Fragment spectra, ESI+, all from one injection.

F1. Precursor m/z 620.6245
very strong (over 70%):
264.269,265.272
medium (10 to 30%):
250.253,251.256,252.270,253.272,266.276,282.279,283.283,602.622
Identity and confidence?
Best ion formula, uncertain: C41H80NO2+. What was isolated is the M+2 isotope of that ion. Elutes at 1497 s.

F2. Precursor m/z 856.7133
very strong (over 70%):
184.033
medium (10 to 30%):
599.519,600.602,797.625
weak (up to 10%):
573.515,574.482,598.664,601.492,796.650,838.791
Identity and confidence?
Best ion formula, uncertain: C50H99NO7P+. This scan alone may not settle the call. Elutes at 1499 s.

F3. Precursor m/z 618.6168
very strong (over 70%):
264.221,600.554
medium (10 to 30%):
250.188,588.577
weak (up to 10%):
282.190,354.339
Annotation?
Composition C41H80NO2+; not identified further. This scan alone may not settle the call. Much of the strong signal is not assigned to this ion. Elutes at 1503 s.

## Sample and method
Mass spectrometer: LTQ Velos ETD
Run type: pooled QC
Method: LC-MS/MS lipidomics positive mode
Study: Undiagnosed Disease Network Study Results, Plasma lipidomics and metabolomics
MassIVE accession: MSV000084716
